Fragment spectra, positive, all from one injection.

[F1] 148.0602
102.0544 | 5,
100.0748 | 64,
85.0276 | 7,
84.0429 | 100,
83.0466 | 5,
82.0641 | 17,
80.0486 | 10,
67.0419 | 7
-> Losses from the precursor: CH2O2 + H2O to 84.0429. Peaks explained: 102.0544 C4H8NO2+, 85.0276 C4H5O2+. The ion is C5H10NO4+. tR 0.3 min.

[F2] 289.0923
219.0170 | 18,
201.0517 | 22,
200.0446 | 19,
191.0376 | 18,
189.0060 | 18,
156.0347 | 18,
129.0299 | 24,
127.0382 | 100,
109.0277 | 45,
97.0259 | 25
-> Losses from the precursor: C6H10O5 to 127.0382, C6H12O6 to 109.0277. The ion is C12H17O8+. Much of the strong signal is not assigned to this ion. tR 0.4 min.

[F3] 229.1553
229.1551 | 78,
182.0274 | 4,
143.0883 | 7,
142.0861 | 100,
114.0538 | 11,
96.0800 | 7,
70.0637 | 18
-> Fragments: 142.0861 C7H12NO2+, 114.0538 C5H8NO2+, 96.0800 C6H10N+. Tentatively Tmap, CC(C(=O)N1CCCC1C(=O)[O-])[N+](C)(C)C (C11H21N2O3, [M]+). tR 0.4 min.
Candidates, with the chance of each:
- Tmap, CC(C(=O)N1CCCC1C(=O)[O-])[N+](C)(C)C as [M]+ (68%)
- C[N+](C)(C)CCC(=O)N1CCCC1C(=O)O as [M]+ (in silico) (3%)
- none of these (29%)

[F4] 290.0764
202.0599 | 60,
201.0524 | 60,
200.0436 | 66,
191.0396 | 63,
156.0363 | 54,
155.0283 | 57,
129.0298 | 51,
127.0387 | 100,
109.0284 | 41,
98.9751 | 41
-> Fragments with one fitting formula: 127.0387 C6H7O3+, 109.0284 C6H5O2+. tR 0.4 min.

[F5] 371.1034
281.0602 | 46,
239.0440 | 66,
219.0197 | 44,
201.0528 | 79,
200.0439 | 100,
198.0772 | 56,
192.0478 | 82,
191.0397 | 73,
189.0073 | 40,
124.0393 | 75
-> Losses from the precursor: C6H12O6 to 191.0397. Fragments with one fitting formula: 124.0393 C6H6NO2+. tR 0.4 min.

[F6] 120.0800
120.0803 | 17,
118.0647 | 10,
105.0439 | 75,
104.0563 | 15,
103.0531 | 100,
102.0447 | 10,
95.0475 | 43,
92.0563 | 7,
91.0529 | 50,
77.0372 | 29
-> Losses from the precursor: NH3 to 103.0531. Fragments with one fitting formula: 118.0647 C8H8N+. tR 0.5 min.

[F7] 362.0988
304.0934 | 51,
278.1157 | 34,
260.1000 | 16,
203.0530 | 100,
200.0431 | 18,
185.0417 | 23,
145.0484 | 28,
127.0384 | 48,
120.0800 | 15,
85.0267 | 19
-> Fragments with one fitting formula: 127.0384 C6H7O3+, 120.0800 C8H10N+. tR 0.6 min.

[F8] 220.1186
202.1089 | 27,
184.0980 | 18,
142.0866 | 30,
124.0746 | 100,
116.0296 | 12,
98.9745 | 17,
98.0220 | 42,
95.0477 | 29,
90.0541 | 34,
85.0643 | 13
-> Tentatively pantothenic acid, CC(C)(CO)C(O)C(=O)NCCC(=O)O (C9H17NO5, [M+H]+). This scan alone may not settle the call. tR 0.6 min.
Candidates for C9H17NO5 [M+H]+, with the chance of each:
- pantothenic acid, CC(C)(CO)C(O)C(=O)NCCC(=O)O (60%)
- 3-[(3,5-dihydroxy-3-methylpentanoyl)amino]propanoic acid, CC(O)(CCO)CC(=O)NCCC(=O)O (8%)
- 3-[(2,4-dihydroxy-4-methylpentanoyl)amino]propanoic acid, CC(C)(O)CC(O)C(=O)NCCC(=O)O (4%)
- 3-[(2,5-dihydroxy-4-methylpentanoyl)amino]propanoic acid, CC(CO)CC(O)C(=O)NCCC(=O)O (4%)
- none of these (24%)

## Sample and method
Organism: Malus domestica
Instrument: maXis
Method: maXis Impact, C18, positive
Extract: methanol-water (4:1)
Material: apple cider
Strain: Newtown Pippin
